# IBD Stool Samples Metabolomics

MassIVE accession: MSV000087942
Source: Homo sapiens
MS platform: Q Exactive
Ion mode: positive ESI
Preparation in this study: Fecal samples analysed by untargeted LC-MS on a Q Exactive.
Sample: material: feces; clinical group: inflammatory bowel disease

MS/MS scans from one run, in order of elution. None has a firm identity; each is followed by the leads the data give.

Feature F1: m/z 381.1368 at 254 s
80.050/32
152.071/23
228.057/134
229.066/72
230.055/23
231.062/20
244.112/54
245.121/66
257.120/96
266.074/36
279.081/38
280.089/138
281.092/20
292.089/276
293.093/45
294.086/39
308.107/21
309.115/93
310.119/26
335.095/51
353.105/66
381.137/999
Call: Best ion formula, uncertain: C22H22ClN2O2+.
Structure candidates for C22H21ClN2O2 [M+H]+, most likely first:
  0.10 CCOC(=O)N1C=CC(C2c3ccc(Cl)cc3CCc3cccnc32)=CC1 (in silico)
  0.90 none of these
Fragment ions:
  80.050 C5H6N+
  152.071 C8H10NO2+
  228.057 C14H11ClN+ (loss of C8H11NO2)
  229.066 C17H9O+ (loss of C5H13ClN2O)
  244.112 C18H14N+ (loss of C4H8ClNO2)
  245.121 C18H15N+•
  257.120 C19H15N+•
  266.074 C17H13ClN+ (loss of C5H9NO2)
  279.081 C18H14ClN+•
  280.089 C18H15ClN+ (loss of C4H7NO2)
  292.089 C19H15ClN+ (loss of C3H7NO2)
  309.115 C19H18ClN2+ (loss of C3H4O2)
  335.095 C20H16ClN2O+ (loss of C2H6O)
  381.137 C22H22ClN2O2+ (precursor)

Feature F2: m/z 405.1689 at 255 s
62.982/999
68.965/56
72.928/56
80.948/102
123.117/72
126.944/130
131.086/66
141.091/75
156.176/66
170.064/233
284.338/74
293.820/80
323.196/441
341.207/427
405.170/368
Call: By mass alone: 131.086 C10H11+, 123.117 C9H15+.

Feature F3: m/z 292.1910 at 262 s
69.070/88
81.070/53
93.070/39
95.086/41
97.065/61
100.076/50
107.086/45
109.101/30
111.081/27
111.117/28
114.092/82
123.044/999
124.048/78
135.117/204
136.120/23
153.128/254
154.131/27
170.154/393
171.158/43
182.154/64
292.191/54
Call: Tentatively N-[(3,4-dihydroxyphenyl)methyl]-8-methylnon-6-enamide, CC(C)C=CCCCCC(=O)NCc1ccc(O)c(O)c1 (C17H25NO3, [M+H]+).
Structure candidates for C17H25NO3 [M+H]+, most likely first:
  0.61 N-[(3,4-dihydroxyphenyl)methyl]-8-methylnon-6-enamide, CC(C)C=CCCCCC(=O)NCc1ccc(O)c(O)c1
  0.39 none of these
Fragment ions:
  69.070 C5H9+
  81.070 C6H9+
  95.086 C7H11+ (loss of C10H15NO3)
  97.065 C6H9O+ (loss of C11H17NO2)
  100.076 C5H10NO+ (loss of C12H16O2)
  107.086 C8H11+ (loss of C9H15NO3)
  114.092 C6H12NO+ (loss of C11H14O2)
  123.044 C7H7O2+ (loss of C10H19NO)
  135.117 C10H15+ (loss of C7H11NO3)
  153.128 C10H17O+ (loss of C7H9NO2)
  170.154 C10H20NO+ (loss of C7H6O2)
  182.154 C11H20NO+ (loss of C6H6O2)
  292.191 C17H26NO3+ (precursor)

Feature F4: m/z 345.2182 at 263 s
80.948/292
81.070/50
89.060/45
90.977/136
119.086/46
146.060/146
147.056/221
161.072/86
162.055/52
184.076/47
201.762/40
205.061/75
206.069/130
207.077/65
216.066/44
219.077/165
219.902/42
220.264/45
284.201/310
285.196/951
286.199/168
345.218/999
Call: Ion C20H29N2O3+, likely [M+H]+ of C20H28N2O3; structure open.
Fragment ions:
  81.070 C6H9+
  119.086 C9H11+
  146.060 C9H8NO+ (loss of C11H21NO2)
  147.056 C8H7N2O+ (loss of C12H22O2)
  161.072 C9H9N2O+ (loss of C11H20O2)
  162.055 C9H8NO2+ (loss of C11H21NO)
  184.076 C12H10NO+ (loss of C8H19NO2)
  205.061 C10H9N2O3+ (loss of C10H20)
  206.069 C10H10N2O3+•
  207.077 C10H11N2O3+ (loss of C10H18)
  216.066 C12H10NO3+ (loss of C8H19N)
  219.077 C11H11N2O3+ (loss of C9H18)
  284.201 C19H26NO+ (loss of CH3NO2)
  285.196 C18H25N2O+ (loss of C2H4O2)
  345.218 C20H29N2O3+ (precursor)

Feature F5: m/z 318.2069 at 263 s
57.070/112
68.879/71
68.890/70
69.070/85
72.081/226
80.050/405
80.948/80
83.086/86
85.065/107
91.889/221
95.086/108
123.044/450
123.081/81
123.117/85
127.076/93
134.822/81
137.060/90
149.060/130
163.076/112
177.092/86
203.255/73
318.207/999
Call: Best ion formula, uncertain: C19H28NO3+.
Fragment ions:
  57.070 C4H9+
  69.070 C5H9+
  72.081 C4H10N+
  80.050 C5H6N+
  83.086 C6H11+
  85.065 C5H9O+
  95.086 C7H11+
  123.044 C7H7O2+ (loss of C12H21NO)
  123.081 C8H11O+ (loss of C11H17NO2)
  123.117 C9H15+ (loss of C10H13NO3)
  127.076 C7H11O2+ (loss of C12H17NO)
  137.060 C8H9O2+ (loss of C11H19NO)
  149.060 C9H9O2+ (loss of C10H19NO)
  163.076 C10H11O2+ (loss of C9H17NO)
  177.092 C11H13O2+ (loss of C8H15NO)
  318.207 C19H28NO3+ (precursor)

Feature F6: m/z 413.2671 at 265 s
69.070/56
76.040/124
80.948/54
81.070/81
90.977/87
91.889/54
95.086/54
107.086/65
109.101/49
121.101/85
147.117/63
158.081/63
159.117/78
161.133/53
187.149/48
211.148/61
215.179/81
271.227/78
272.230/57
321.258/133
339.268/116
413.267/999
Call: Ion C24H38NaO4+, likely [M+Na]+ of C24H38O4; structure open. This scan alone may not settle the call.
Structure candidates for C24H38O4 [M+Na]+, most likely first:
  0.09 3a,7k-chenodeoxy-cholic-acid, CC(CCC(=O)O)C1CCC2C3C(=O)CC4CC(O)CCC4(C)C3CCC12C
  0.09 CC(CCC(=O)O)C1CCC2C3CC(=O)C4CC(O)CCC4(C)C3CCC12C
  0.03 3alpha,12beta-Dihydroxy-5beta-chol-9(11)-en-24-oic Acid, CC(CCC(=O)O)C1CCC2C3CCC4CC(O)CCC4(C)C3=CC(O)C12C
  0.79 none of these
Fragment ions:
  69.070 C5H9+
  81.070 C6H9+
  95.086 C7H11+
  107.086 C8H11+
  109.101 C8H13+
  121.101 C9H13+
  147.117 C11H15+
  159.117 C12H15+
  161.133 C12H17+
  187.149 C14H19+
  211.148 C16H19+
  215.179 C16H23+ (loss of C8H15NaO4)
  271.227 C16H31O3+ (loss of C8H7NaO)
  321.258 C24H33+ (loss of H5NaO4)
  339.268 C24H35O+ (loss of H3NaO3)
  413.267 C24H38NaO4+ (precursor)

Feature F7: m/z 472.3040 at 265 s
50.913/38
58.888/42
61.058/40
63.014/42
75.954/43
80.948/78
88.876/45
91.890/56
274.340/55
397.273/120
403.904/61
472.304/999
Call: The ion is C26H43NNaO5+. This scan alone may not settle the call.

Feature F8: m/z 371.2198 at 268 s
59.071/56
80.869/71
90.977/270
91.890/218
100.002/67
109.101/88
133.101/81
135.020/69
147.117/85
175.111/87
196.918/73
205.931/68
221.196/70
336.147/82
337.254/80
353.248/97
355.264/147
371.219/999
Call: Best ion formula, uncertain: C21H32NaO4+. This ion alone may not settle the call.

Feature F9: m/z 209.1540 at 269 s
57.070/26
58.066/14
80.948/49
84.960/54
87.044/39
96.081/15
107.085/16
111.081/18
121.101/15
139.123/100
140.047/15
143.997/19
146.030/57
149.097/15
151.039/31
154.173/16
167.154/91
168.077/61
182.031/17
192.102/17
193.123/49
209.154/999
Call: The ion is C13H21O2+. This scan alone may not settle the call.

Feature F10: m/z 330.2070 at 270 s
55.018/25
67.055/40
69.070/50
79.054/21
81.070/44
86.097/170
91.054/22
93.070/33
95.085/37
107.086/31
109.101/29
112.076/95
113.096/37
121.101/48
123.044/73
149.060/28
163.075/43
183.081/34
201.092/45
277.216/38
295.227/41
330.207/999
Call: Ion C20H28NO3+, likely [M+H]+ of C20H27NO3; structure open.
Structure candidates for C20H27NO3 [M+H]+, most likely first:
  0.22 O=C(C=CCCCCC=Cc1ccc(O)c(O)c1)N1CCCCC1 (in silico)
  0.78 none of these
Fragment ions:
  55.018 C3H3O+
  67.055 C5H7+
  69.070 C5H9+
  79.054 C6H7+
  81.070 C6H9+
  86.097 C5H12N+
  91.054 C7H7+
  93.070 C7H9+
  95.085 C7H11+
  107.086 C8H11+
  109.101 C8H13+
  112.076 C6H10NO+
  113.096 C7H13O+
  121.101 C9H13+
  123.044 C7H7O2+
  149.060 C9H9O2+ (loss of C11H19NO)
  163.075 C10H11O2+ (loss of C10H17NO)
  183.081 C13H11O+ (loss of C7H17NO2)
  201.092 C13H13O2+ (loss of C7H15NO)
  330.207 C20H28NO3+ (precursor)

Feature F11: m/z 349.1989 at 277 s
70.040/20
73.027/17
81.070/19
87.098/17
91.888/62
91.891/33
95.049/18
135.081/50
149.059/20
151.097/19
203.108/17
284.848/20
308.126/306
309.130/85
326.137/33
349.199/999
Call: The ion is C18H30NaO5+. This ion alone may not settle the call.

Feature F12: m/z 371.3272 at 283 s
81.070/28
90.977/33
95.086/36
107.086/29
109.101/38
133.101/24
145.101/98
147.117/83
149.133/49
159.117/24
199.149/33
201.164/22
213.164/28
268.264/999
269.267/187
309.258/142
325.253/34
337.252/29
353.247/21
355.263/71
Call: Best ion formula, uncertain: C21H43N2O3+.
Fragment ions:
  145.101 C11H13+
  147.117 C11H15+
  149.133 C11H17+
  268.264 C17H34NO+ (loss of C4H9NO2)

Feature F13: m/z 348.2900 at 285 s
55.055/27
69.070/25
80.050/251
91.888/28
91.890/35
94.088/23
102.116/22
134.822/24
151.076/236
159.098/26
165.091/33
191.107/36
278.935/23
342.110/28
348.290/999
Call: Ion C22H38NO2+, likely [M]+ of C22H38NO2; structure open.
Structure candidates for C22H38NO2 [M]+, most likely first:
  0.48 17-pyridin-1-ium-1-ylheptadecanoic acid, O=C(O)CCCCCCCCCCCCCCCC[n+]1ccccc1
  0.52 none of these
Fragment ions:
  55.055 C4H7+
  69.070 C5H9+
  80.050 C5H6N+
  151.076 C9H11O2+ (loss of C13H27N)
  165.091 C10H13O2+ (loss of C12H25N)
  191.107 C12H15O2+ (loss of C10H23N)
  348.290 C22H38NO2+ (precursor)

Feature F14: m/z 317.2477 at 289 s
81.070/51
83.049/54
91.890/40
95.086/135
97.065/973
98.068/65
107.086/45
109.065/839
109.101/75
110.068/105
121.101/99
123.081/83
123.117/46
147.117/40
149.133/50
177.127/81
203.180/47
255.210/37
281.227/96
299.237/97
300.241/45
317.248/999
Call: Tentatively 20-hydroxypregn-4-en-3-one, CC(O)C1CCC2C3CCC4=CC(=O)CCC4(C)C3CCC12C (C21H32O2, [M+H]+).
Structure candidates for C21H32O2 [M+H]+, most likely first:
  0.56 20-hydroxypregn-4-en-3-one, CC(O)C1CCC2C3CCC4=CC(=O)CCC4(C)C3CCC12C
  0.07 Calusterone, CC1CC2=CC(=O)CCC2(C)C2CCC3(C)C(CCC3(C)O)C12
  0.04 CC1CC2=CC(=O)CCC2(C)C2CCC3(C)C(O)CCC3C12C
  0.33 none of these
Fragment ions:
  81.070 C6H9+
  83.049 C5H7O+
  95.086 C7H11+
  97.065 C6H9O+
  107.086 C8H11+
  109.065 C7H9O+
  109.101 C8H13+
  121.101 C9H13+ (loss of C12H20O2)
  123.081 C8H11O+ (loss of C13H22O)
  123.117 C9H15+ (loss of C12H18O2)
  147.117 C11H15+ (loss of C10H18O2)
  149.133 C11H17+ (loss of C10H16O2)
  177.127 C12H17O+ (loss of C9H16O)
  203.180 C15H23+ (loss of C6H10O2)
  281.227 C21H29+ (loss of 2 H2O)
  299.237 C21H31O+ (loss of H2O)
  317.248 C21H33O2+ (precursor)

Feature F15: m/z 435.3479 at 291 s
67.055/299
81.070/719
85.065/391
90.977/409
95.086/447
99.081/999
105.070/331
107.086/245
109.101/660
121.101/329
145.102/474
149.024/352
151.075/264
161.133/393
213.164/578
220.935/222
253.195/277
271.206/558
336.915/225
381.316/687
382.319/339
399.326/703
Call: Best ion formula, uncertain: C27H47O4+.
Fragment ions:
  67.055 C5H7+
  81.070 C6H9+
  85.065 C5H9O+
  95.086 C7H11+
  99.081 C6H11O+
  105.070 C8H9+
  107.086 C8H11+
  109.101 C8H13+
  121.101 C9H13+
  145.102 C11H13+
  149.024 C8H5O3+
  151.075 C9H11O2+
  161.133 C12H17+
  213.164 C16H21+
  381.316 C27H41O+ (loss of 3 H2O)
  399.326 C27H43O2+ (loss of 2 H2O)

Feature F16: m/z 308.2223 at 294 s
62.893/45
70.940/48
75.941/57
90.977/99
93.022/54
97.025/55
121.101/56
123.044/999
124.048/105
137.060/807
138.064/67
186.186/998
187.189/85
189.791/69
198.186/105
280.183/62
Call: Tentatively Dihydrocapsaicin, COc1cc(CNC(=O)CCCCCCC(C)C)ccc1O (C18H29NO3, [M+H]+). Class: Phenols.
Structure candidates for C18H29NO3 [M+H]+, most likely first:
  0.50 Dihydrocapsaicin, COc1cc(CNC(=O)CCCCCCC(C)C)ccc1O
  0.05 N-[(4-hydroxy-3-methoxyphenyl)methyl]-7-methylnonanamide, CCC(C)CCCCCC(=O)NCc1ccc(O)c(OC)c1
  0.03 n-vanillyldecanamide, CCCCCCCCCC(=O)NCc1ccc(O)c(OC)c1
  0.42 none of these
Fragment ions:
  121.101 C9H13+ (loss of C9H17NO3)
  123.044 C7H7O2+ (loss of C11H23NO)
  137.060 C8H9O2+ (loss of C10H21NO)
  186.186 C11H24NO+ (loss of C7H6O2)
  198.186 C12H24NO+ (loss of C6H6O2)

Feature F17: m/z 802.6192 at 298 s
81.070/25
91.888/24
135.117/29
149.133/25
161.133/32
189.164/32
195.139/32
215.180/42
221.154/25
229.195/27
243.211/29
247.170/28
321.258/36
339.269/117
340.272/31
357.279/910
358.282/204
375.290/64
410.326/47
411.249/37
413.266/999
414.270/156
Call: The ion is C48H84NO8+. This ion alone may not settle the call.

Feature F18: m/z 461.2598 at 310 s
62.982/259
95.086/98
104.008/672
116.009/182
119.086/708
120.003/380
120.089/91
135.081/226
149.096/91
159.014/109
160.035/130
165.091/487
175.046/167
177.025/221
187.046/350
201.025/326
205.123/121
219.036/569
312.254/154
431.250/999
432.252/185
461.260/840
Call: Losses from the precursor: CH2O to 431.250. By mass alone: 165.091 C10H13O2+, 149.096 C10H13O+, 135.081 C9H11O+, 119.086 C9H11+, 95.086 C7H11+.

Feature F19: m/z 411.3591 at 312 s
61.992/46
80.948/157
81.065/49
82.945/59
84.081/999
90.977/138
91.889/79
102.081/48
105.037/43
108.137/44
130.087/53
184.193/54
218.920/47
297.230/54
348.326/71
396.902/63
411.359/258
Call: Ion C24H47N2O3+, likely [M+H]+ of C24H46N2O3; structure open. Class: Carboxylic acids and derivatives. This scan alone may not settle the call.
Fragment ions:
  84.081 C5H10N+
  130.087 C6H12NO2+
  348.326 C23H42NO+ (loss of CH5NO2)
  411.359 C24H47N2O3+ (precursor)

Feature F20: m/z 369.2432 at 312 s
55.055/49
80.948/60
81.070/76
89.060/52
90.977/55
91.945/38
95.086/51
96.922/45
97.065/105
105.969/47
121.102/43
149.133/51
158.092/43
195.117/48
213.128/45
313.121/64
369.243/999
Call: Best ion formula, uncertain: C24H33O3+. This scan alone may not settle the call.
Fragment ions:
  55.055 C4H7+
  81.070 C6H9+
  95.086 C7H11+
  97.065 C6H9O+
  121.102 C9H13+
  149.133 C11H17+
  195.117 C15H15+ (loss of C9H18O3)
  213.128 C15H17O+ (loss of C9H16O2)
  369.243 C24H33O3+ (precursor)

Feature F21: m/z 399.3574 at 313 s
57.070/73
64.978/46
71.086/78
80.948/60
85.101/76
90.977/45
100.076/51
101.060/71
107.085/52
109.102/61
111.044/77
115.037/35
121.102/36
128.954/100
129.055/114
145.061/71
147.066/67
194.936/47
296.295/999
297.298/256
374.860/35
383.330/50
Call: [M+H]+ of C23H46N2O3; probably pendecamaine, CCCCCCCCCCCCCCCC(=O)NCCC[N+](C)(C)CC(=O)[O-] or a near isomer. Class: Carboxylic acids and derivatives.
Structure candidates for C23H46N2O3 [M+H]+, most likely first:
  0.80 pendecamaine, CCCCCCCCCCCCCCCC(=O)NCCC[N+](C)(C)CC(=O)[O-]
  0.20 none of these
Fragment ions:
  57.070 C4H9+
  71.086 C5H11+
  85.101 C6H13+
  100.076 C5H10NO+
  101.060 C5H9O2+
  107.085 C8H11+
  109.102 C8H13+
  111.044 C6H7O2+
  129.055 C6H9O3+
  145.061 C5H9N2O3+
  296.295 C19H38NO+ (loss of C4H9NO2)

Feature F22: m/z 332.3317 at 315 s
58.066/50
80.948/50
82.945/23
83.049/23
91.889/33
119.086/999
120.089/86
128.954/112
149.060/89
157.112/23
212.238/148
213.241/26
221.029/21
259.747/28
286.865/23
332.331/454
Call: The ion is C23H42N+. This scan alone may not settle the call.
Fragment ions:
  58.066 C3H8N+
  119.086 C9H11+
  212.238 C14H30N+ (loss of C9H12)
  332.331 C23H42N+ (precursor)
